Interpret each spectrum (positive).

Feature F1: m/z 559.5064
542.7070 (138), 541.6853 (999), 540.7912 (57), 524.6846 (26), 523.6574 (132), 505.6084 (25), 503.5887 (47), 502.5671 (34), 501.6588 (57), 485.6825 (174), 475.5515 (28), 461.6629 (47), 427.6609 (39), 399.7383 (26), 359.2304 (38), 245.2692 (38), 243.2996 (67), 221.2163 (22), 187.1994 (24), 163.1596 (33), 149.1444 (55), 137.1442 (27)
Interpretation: The ion is C37H67O3+. Another ion of the same compound would help confirm this. Some main peaks are unassigned, so the spectrum may be mixed. Retention 3396 s.

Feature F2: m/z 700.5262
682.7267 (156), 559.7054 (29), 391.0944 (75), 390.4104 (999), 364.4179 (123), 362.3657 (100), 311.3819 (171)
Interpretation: Ion formula probably C39H75NO7P+. Confidence 0.60. Retention 3377 s.
Fragment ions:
  390.4104 C27H52N+

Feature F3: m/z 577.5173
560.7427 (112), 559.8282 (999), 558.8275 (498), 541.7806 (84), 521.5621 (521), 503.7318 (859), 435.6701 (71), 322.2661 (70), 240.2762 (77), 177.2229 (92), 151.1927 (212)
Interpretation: The ion is C37H69O4+. A better scan would help confirm this. Retention 3396 s.

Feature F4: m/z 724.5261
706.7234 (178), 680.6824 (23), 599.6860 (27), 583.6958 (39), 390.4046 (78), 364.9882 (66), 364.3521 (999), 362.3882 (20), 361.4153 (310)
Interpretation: Ion formula probably C41H75NO7P+. A better scan would help confirm this. Some main peaks are unassigned, so the spectrum may be mixed. Retention 3390 s.

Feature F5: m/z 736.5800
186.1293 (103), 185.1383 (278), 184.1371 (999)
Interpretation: A weak lead: PC O-32:0;O, C40H82NO8P, [M+H]+. A better scan would help confirm this. Confidence 0.77. Retention 3354 s.
Fragment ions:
  186.1293 C13H16N+

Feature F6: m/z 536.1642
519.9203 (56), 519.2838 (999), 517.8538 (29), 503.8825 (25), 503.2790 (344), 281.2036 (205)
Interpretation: Likely siloxane background ion. A better scan would help confirm this. Confidence 0.93. Retention 3368 s.

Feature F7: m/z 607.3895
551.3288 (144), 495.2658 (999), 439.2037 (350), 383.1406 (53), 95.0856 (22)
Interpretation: Ion C38H56O4P+, likely [M+H]+ of C38H55O4P; structure open. Likely class: Organic phosphoric acids and derivatives. Confidence 0.88. Retention 3360 s.
Structure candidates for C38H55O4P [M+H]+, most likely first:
  CC(C)(C)c1ccc(OP(=O)(Oc2ccc(C(C)(C)C)cc2C(C)(C)C)Oc2ccc(C(C)(C)C)cc2C(C)(C)C)cc1 (in silico) (0.16)
  (2-tert-butylphenyl) bis(2,4-ditert-butylphenyl) phosphate, CC(C)(C)c1ccc(OP(=O)(Oc2ccccc2C(C)(C)C)Oc2ccc(C(C)(C)C)cc2C(C)(C)C)c(C(C)(C)C)c1 (0.04)
  something else (0.80)
Fragment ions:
  551.3288 C34H48O4P+ (C4H8 lost)
  495.2658 C30H40O4P+
  439.2037 C26H32O4P+
  383.1406 C22H24O4P+

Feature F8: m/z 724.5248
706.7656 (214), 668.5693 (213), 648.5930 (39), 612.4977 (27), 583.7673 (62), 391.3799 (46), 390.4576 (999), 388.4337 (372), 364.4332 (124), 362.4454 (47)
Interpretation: The ion is C41H75NO7P+. A better scan would help confirm this. Some main peaks are unassigned, so the spectrum may be mixed. Retention 3330 s.

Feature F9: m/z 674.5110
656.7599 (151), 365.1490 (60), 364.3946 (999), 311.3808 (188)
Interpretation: Ion formula probably C37H73NO7P+. Confidence 0.69. Retention 3387 s.
Fragment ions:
  364.3946 C25H50N+

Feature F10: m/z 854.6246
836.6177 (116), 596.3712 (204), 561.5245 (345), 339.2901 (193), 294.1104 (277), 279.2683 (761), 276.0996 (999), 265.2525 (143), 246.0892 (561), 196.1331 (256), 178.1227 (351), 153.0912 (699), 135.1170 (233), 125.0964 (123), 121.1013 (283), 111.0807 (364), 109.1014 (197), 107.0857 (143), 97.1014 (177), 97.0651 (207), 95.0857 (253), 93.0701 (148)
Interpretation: Precursor loses H2O to 836.6177. Low-mass fragments fit 135.1170 C10H15+, 121.1013 C9H13+, 109.1014 C8H13+, 107.0857 C8H11+, 97.1014 C7H13+, 95.0857 C7H11+, 93.0701 C7H9+. Retention 3337 s.

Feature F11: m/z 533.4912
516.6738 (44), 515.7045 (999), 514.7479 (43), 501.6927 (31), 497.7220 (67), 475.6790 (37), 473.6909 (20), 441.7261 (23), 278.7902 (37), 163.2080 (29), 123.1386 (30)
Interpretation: The ion is C35H65O3+. A better scan would help confirm this. Some main peaks are unassigned, so the spectrum may be mixed. Retention 3343 s.

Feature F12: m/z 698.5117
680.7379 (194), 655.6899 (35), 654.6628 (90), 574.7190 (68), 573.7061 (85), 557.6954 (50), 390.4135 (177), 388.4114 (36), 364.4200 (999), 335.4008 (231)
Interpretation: The ion is C39H73NO7P+. A better scan would help confirm this. Some main peaks are unassigned, so the spectrum may be mixed. Retention 3346 s.

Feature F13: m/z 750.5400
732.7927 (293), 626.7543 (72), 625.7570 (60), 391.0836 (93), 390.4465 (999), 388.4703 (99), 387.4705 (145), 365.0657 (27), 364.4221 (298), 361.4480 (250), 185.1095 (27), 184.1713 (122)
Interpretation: The ion is C43H77NO7P+. A better scan would help confirm this. Some main peaks are unassigned, so the spectrum may be mixed. Retention 3384 s.

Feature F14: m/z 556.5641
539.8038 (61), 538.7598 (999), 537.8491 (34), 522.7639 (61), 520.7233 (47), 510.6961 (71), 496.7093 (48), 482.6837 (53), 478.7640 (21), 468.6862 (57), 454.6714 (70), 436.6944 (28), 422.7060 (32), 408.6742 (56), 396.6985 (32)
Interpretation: Ion formula probably C35H74NO3+. A better scan would help confirm this. Some main peaks are unassigned, so the spectrum may be mixed. Retention 3327 s.

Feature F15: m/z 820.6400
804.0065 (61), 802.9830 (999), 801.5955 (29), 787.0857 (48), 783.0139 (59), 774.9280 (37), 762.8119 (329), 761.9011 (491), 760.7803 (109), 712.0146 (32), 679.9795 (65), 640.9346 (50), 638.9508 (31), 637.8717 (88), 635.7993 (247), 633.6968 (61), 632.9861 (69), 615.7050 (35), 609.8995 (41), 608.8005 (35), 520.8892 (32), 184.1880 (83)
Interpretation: Ion formula probably C45H91NO9P+. A better scan would help confirm this. Some main peaks are unassigned, so the spectrum may be mixed. Retention 3367 s.

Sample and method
Organism or sample type: Homo sapiens
MS platform: LTQ Orbitrap Velos
Preparation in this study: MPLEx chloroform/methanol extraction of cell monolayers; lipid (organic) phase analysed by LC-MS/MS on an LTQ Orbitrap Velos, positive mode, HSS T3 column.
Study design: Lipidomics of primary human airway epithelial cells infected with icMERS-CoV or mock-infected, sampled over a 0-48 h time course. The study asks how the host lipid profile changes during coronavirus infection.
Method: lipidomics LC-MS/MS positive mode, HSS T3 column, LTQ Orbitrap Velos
Treatment: icMERS-CoV infection
Time: 48 h
Material: primary human airway epithelial cells
Study: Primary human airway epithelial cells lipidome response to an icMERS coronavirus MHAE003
